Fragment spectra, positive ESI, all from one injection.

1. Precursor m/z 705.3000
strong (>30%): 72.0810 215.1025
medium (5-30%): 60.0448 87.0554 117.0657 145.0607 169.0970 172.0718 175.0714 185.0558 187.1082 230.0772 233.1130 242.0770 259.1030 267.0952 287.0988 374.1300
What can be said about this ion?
By mass alone: 172.0718 C6H10N3O3+, 169.0970 C8H13N2O2+, 145.0607 C5H9N2O3+, 117.0657 C4H9N2O2+, 87.0554 C3H7N2O+, 72.0810 C4H10N+, 60.0448 C2H6NO+. Elutes at 0.5 min.

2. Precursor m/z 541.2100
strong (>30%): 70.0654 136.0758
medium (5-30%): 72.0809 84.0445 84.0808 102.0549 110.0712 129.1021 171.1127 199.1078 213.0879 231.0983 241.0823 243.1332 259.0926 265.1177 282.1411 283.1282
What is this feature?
By mass alone: 171.1127 C8H15N2O2+, 136.0758 C8H10NO+, 129.1021 C6H13N2O+, 110.0712 C5H8N3+, 102.0549 C4H8NO2+, 84.0808 C5H10N+, 84.0445 C4H6NO+, 72.0809 C4H10N+, 70.0654 C4H8N+. Elutes at 0.6 min.

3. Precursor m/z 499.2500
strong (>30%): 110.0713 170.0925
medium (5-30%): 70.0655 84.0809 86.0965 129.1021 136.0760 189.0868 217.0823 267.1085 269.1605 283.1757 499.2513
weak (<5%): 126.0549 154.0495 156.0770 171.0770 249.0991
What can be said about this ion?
By mass alone: 170.0925 C7H12N3O2+, 136.0760 C8H10NO+, 129.1021 C6H13N2O+, 110.0713 C5H8N3+, 86.0965 C5H12N+, 84.0809 C5H10N+, 70.0655 C4H8N+. Elutes at 0.6 min.

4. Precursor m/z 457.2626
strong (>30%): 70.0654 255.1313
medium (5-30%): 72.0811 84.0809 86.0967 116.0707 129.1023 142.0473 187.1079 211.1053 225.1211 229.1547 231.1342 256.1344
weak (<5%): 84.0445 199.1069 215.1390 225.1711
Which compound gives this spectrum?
By mass alone: 129.1023 C6H13N2O+, 116.0707 C5H10NO2+, 86.0967 C5H12N+, 84.0809 C5H10N+, 72.0811 C4H10N+, 70.0654 C4H8N+. Elutes at 0.6 min.

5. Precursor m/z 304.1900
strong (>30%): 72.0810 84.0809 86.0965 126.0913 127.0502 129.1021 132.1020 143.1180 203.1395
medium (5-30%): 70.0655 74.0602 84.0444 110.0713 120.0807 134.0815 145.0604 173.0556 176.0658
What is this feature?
By mass alone: 143.1180 C7H15N2O+, 134.0815 C5H12NO3+, 132.1020 C6H14NO2+, 129.1021 C6H13N2O+, 126.0913 C7H12NO+, 120.0807 C8H10N+, 110.0713 C5H8N3+, 86.0965 C5H12N+, 84.0809 C5H10N+, 84.0444 C4H6NO+, 74.0602 C3H8NO+, 72.0810 C4H10N+, 70.0655 C4H8N+. Elutes at 0.6 min.

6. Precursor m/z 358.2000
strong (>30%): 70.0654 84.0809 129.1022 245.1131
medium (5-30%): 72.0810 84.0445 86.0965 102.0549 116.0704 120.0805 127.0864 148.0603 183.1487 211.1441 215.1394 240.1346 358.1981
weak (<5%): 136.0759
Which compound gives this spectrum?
By mass alone: 148.0603 C5H10NO4+, 129.1022 C6H13N2O+, 127.0864 C6H11N2O+, 120.0805 C8H10N+, 116.0704 C5H10NO2+, 102.0549 C4H8NO2+, 86.0965 C5H12N+, 84.0809 C5H10N+, 84.0445 C4H6NO+, 72.0810 C4H10N+, 70.0654 C4H8N+. Elutes at 0.6 min.

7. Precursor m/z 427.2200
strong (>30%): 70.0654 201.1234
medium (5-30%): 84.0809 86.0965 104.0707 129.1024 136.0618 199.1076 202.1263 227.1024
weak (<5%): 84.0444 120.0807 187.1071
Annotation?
By mass alone: 136.0618 C5H6N5+, 129.1024 C6H13N2O+, 104.0707 C4H10NO2+, 86.0965 C5H12N+, 84.0809 C5H10N+, 70.0654 C4H8N+. Elutes at 0.6 min.

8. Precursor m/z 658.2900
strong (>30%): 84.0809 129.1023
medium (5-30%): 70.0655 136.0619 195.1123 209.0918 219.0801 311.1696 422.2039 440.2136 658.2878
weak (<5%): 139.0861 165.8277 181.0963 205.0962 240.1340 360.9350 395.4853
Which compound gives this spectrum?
Tentative formulas, best first: C32H44N5O8S+ (score 0.08, explains 92%). By mass alone: 136.0619 C5H6N5+, 129.1023 C6H13N2O+, 84.0809 C5H10N+, 70.0655 C4H8N+. Elutes at 0.6 min.

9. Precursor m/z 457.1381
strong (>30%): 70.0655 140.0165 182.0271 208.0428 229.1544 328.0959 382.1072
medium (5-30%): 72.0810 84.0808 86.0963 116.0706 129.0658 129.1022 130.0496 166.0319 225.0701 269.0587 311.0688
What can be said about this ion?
Best ion formula, uncertain: C18H25N4O8S+. Likely class: Carboxylic acids and derivatives. Estimated probability 0.57. Elutes at 0.7 min.
Peak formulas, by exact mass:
  70.0655: C4H8N+
  72.0810: C4H10N+
  84.0808: C5H10N+
  86.0963: C5H12N+
  116.0706: C5H10NO2+
  129.0658: C5H9N2O2+
  129.1022: C6H13N2O+
  130.0496: C5H8NO3+
  140.0165: C6H6NOS+
  166.0319: C8H8NOS+
  182.0271: C8H8NO2S+
  208.0428: C10H10NO2S+
  229.1544: C11H21N2O3+
  269.0587: C11H13N2O4S+
  311.0688: C13H15N2O5S+
  328.0959: C13H18N3O5S+
  382.1072: C16H20N3O6S+ loss of C2H5NO2
Possible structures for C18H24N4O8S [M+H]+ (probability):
  acetaminophen glutathione conjugate, CC(=O)Nc1ccc(O)c(SCC(NC(=O)CCC(N)C(=O)O)C(=O)NCC(=O)O)c1 0.39
  NC(CCC(=O)NC(CSc1c(O)c(O)cc2c1CCN2)C(=O)NCC(=O)O)C(=O)O 0.05
  something else 0.56

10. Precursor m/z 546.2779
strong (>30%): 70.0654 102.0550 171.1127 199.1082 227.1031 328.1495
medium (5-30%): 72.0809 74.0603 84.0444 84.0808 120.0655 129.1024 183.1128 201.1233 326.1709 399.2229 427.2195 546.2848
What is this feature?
Best ion formula, uncertain: C23H40N5O10+. This spectrum alone may not be enough to confirm it. Estimated probability 0.58. Elutes at 0.7 min.
Peak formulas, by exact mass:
  70.0654: C4H8N+
  72.0809: C4H10N+
  74.0603: C3H8NO+
  84.0444: C4H6NO+
  84.0808: C5H10N+
  102.0550: C4H8NO2+
  120.0655: C4H10NO3+
  129.1024: C6H13N2O+
  171.1127: C8H15N2O2+
  183.1128: C9H15N2O2+
  199.1082: C9H15N2O3+
  201.1233: C9H17N2O3+
  227.1031: C10H15N2O4+
  326.1709: C15H24N3O5+
  328.1495: C14H22N3O6+
  427.2195: C19H31N4O7+

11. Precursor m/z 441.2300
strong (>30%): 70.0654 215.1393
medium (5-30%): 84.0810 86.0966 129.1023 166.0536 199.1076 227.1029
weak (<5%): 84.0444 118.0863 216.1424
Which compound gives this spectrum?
By mass alone: 129.1023 C6H13N2O+, 86.0966 C5H12N+, 84.0810 C5H10N+, 70.0654 C4H8N+. Elutes at 0.7 min.

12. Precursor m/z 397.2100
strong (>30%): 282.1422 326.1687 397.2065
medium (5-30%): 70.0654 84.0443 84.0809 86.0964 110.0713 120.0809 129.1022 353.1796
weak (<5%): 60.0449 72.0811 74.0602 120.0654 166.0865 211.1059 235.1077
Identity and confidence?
By mass alone: 166.0865 C9H12NO2+, 129.1022 C6H13N2O+, 120.0809 C8H10N+, 120.0654 C4H10NO3+, 110.0713 C5H8N3+, 86.0964 C5H12N+, 84.0809 C5H10N+, 84.0443 C4H6NO+, 74.0602 C3H8NO+, 72.0811 C4H10N+, 70.0654 C4H8N+, 60.0449 C2H6NO+. Elutes at 0.8 min.

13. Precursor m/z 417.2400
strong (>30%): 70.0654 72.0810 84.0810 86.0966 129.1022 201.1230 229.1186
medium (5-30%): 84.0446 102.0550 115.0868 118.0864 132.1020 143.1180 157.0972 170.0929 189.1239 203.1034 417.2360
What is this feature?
By mass alone: 170.0929 C7H12N3O2+, 157.0972 C7H13N2O2+, 143.1180 C7H15N2O+, 132.1020 C6H14NO2+, 129.1022 C6H13N2O+, 118.0864 C5H12NO2+, 115.0868 C5H11N2O+, 102.0550 C4H8NO2+, 86.0966 C5H12N+, 84.0810 C5H10N+, 84.0446 C4H6NO+, 72.0810 C4H10N+, 70.0654 C4H8N+. Elutes at 0.9 min.

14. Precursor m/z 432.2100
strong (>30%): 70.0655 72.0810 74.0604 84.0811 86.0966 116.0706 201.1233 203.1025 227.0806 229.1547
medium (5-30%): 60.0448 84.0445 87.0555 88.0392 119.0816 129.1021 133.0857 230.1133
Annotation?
By mass alone: 133.0857 C6H13O3+, 129.1021 C6H13N2O+, 119.0816 C4H11N2O2+, 116.0706 C5H10NO2+, 88.0392 C3H6NO2+, 87.0555 C3H7N2O+, 86.0966 C5H12N+, 84.0811 C5H10N+, 84.0445 C4H6NO+, 74.0604 C3H8NO+, 72.0810 C4H10N+, 70.0655 C4H8N+, 60.0448 C2H6NO+. Elutes at 0.9 min.

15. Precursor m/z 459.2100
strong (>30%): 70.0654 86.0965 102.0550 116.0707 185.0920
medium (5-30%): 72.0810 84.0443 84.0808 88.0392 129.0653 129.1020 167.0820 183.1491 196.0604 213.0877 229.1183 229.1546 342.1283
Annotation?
By mass alone: 167.0820 C8H11N2O2+, 129.1020 C6H13N2O+, 116.0707 C5H10NO2+, 102.0550 C4H8NO2+, 88.0392 C3H6NO2+, 86.0965 C5H12N+, 84.0808 C5H10N+, 84.0443 C4H6NO+, 72.0810 C4H10N+, 70.0654 C4H8N+. Elutes at 0.9 min.

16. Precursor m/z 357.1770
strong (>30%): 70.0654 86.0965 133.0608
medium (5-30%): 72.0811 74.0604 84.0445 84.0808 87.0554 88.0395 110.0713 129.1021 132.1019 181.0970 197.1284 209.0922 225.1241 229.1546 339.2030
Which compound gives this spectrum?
Best ion formula, uncertain: C15H25N4O6+. This spectrum alone may not be enough to confirm it. Estimated probability 0.59. Elutes at 1.0 min.
Peak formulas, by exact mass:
  70.0654: C4H8N+
  72.0811: C4H10N+
  74.0604: C3H8NO+
  84.0445: C4H6NO+
  84.0808: C5H10N+
  86.0965: C5H12N+
  87.0554: C3H7N2O+
  88.0395: C3H6NO2+
  110.0713: C5H8N3+
  129.1021: C6H13N2O+
  132.1019: C6H14NO2+
  133.0608: C4H9N2O3+
  181.0970: C9H13N2O2+
  197.1284: C10H17N2O2+
  209.0922: C10H13N2O3+
  225.1241: C11H17N2O3+
  229.1546: C11H21N2O3+

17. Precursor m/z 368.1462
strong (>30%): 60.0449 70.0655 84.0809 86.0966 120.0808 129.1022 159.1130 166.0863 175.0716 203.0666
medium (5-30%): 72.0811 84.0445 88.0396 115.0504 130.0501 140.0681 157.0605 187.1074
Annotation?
C16H22N3O7+; most likely C16H21N3O7 as [M+H]+. No structure assigned. A better scan would help confirm this. Estimated probability 0.80. Elutes at 1.0 min.
Peak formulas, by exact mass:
  60.0449: C2H6NO+
  70.0655: C4H8N+
  72.0811: C4H10N+
  84.0445: C4H6NO+
  84.0809: C5H10N+
  86.0966: C5H12N+
  88.0396: C3H6NO2+
  115.0504: C4H7N2O2+
  120.0808: C8H10N+
  129.1022: C6H13N2O+
  130.0501: C5H8NO3+
  157.0605: C6H9N2O3+
  159.1130: C7H15N2O2+
  166.0863: C9H12NO2+
  175.0716: C6H11N2O4+
  187.1074: C8H15N2O3+
  203.0666: C7H11N2O5+
Possible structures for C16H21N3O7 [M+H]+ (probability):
  Ser-Asp-Phe, NC(CO)C(=O)NC(CC(=O)O)C(=O)NC(Cc1ccccc1)C(=O)O 0.25
  something else 0.75

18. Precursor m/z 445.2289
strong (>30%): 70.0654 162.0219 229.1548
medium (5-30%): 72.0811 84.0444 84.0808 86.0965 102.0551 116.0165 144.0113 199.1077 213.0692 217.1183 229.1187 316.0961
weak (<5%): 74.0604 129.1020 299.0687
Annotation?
C19H33N4O8+; most likely C19H32N4O8 as [M+H]+. No structure assigned. Estimated probability 0.88. Elutes at 1.3 min.
Peak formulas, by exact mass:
  70.0654: C4H8N+
  72.0811: C4H10N+
  74.0604: C3H8NO+
  84.0444: C4H6NO+
  84.0808: C5H10N+
  86.0965: C5H12N+
  102.0551: C4H8NO2+
  129.1020: C6H13N2O+
  199.1077: C9H15N2O3+
  213.0692: C17H9+
  217.1183: C9H17N2O4+
  229.1187: C10H17N2O4+
  229.1548: C11H21N2O3+

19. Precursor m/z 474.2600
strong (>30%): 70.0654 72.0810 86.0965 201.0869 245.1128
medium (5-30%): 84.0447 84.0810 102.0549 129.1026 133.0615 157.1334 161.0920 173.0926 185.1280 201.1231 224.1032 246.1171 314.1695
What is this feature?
[M+H]+ of C25H35N3O6; best candidate, uncertain: CC(C)N(CC(O)COc1ccc(CC(N)=O)cc1)CC(O)COc1ccc(CC(N)=O)cc1. Estimated probability 0.50. Elutes at 1.3 min.
Peak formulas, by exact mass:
  70.0654: C4H8N+
  72.0810: C4H10N+
  84.0447: C4H6NO+
  84.0810: C5H10N+
  86.0965: C5H12N+
  102.0549: C4H8NO2+
  129.1026: C6H13N2O+
  133.0615: C4H9N2O3+
  157.1334: C8H17N2O+
  161.0920: C6H13N2O3+
  173.0926: C7H13N2O3+
  185.1280: C9H17N2O2+
  201.0869: C8H13N2O4+
  201.1231: C9H17N2O3+
  224.1032: C10H14N3O3+
  245.1128: C10H17N2O5+

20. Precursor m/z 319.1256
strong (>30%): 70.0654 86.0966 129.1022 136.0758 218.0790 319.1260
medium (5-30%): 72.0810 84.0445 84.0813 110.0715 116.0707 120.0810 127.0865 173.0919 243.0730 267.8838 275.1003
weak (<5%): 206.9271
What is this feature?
By mass alone: 173.0919 C7H13N2O3+, 136.0758 C8H10NO+, 129.1022 C6H13N2O+, 127.0865 C6H11N2O+, 120.0810 C8H10N+, 116.0707 C5H10NO2+, 110.0715 C5H8N3+, 86.0966 C5H12N+, 84.0813 C5H10N+, 84.0445 C4H6NO+, 72.0810 C4H10N+, 70.0654 C4H8N+. Elutes at 1.3 min.

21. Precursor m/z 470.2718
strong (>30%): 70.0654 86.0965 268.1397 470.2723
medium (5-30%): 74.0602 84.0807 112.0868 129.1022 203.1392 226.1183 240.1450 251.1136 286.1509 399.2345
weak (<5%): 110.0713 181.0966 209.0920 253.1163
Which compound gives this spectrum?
C20H36N7O6+; most likely C20H35N7O6 as [M+H]+. No structure assigned. Likely class: Polypeptides. Estimated probability 0.74. Elutes at 1.3 min.
Peak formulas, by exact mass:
  70.0654: C4H8N+
  74.0602: C3H8NO+
  84.0807: C5H10N+
  86.0965: C5H12N+
  110.0713: C5H8N3+
  112.0868: C5H10N3+
  129.1022: C6H13N2O+
  181.0966: C9H13N2O2+
  203.1392: C9H19N2O3+
  209.0920: C10H13N2O3+
  226.1183: C10H16N3O3+
  251.1136: C11H15N4O3+
  268.1397: C11H18N5O3+
  286.1509: C11H20N5O4+
  399.2345: C17H31N6O5+ loss of C3H5NO
  470.2723: C20H36N7O6+ (precursor)

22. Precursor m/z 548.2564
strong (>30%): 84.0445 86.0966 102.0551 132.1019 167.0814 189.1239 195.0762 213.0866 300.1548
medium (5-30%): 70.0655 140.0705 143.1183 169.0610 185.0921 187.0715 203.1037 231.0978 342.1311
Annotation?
Tentative formulas, best first: C22H38N5O11+ (score 0.10, explains 94%). By mass alone: 169.0610 C7H9N2O3+, 167.0814 C8H11N2O2+, 143.1183 C7H15N2O+, 140.0705 C7H10NO2+, 132.1019 C6H14NO2+, 102.0551 C4H8NO2+, 86.0966 C5H12N+, 84.0445 C4H6NO+, 70.0655 C4H8N+. Elutes at 1.5 min.

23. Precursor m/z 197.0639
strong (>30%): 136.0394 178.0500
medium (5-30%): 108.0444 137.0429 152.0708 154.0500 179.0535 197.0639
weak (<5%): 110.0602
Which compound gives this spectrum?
C9H10NO4+; most likely C9H9NO4 as [M+H]+. No structure assigned. What was isolated is the M+1 isotope of that ion. Estimated probability 0.93. Elutes at 1.5 min.

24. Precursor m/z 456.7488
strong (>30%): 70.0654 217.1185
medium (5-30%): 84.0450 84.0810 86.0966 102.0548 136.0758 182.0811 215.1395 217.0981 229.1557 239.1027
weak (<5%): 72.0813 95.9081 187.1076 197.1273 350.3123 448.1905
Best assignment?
By mass alone: 136.0758 C8H10NO+, 102.0548 C4H8NO2+, 86.0966 C5H12N+, 84.0810 C5H10N+, 84.0450 C4H6NO+, 70.0654 C4H8N+. Elutes at 1.5 min.

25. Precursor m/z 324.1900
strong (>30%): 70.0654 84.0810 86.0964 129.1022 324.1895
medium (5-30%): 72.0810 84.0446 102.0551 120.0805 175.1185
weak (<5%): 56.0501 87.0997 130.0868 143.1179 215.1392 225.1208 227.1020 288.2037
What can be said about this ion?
Best ion formula, uncertain: C14H27N3NaO4+. Estimated probability 0.57. Elutes at 1.5 min.
Peak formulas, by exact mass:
  56.0501: C3H6N+
  70.0654: C4H8N+
  72.0810: C4H10N+
  84.0446: C4H6NO+
  84.0810: C5H10N+
  86.0964: C5H12N+
  102.0551: C4H8NO2+
  120.0805: C8H10N+
  129.1022: C6H13N2O+
  130.0868: C6H12NO2+
  143.1179: C7H15N2O+
  215.1392: C10H19N2O3+
  225.1208: C9H18N2NaO3+ loss of C5H9NO
  227.1020: C10H15N2O4+ loss of C4H12NNa
  324.1895: C14H27N3NaO4+ (precursor)

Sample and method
Sample origin: Homo sapiens
Mass spectrometer: Q Exactive
Preparation in this study: Stool (about 30 mg) extracted; C18 reversed-phase LC-MS/MS, positive mode, Q Exactive; 5 µL injection.
Study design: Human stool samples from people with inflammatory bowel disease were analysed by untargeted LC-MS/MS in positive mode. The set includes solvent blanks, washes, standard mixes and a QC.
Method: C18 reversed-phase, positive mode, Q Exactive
Clinical group: inflammatory bowel disease
Material: feces
Dataset: SEED - Hyperbaric
Keywords: stool
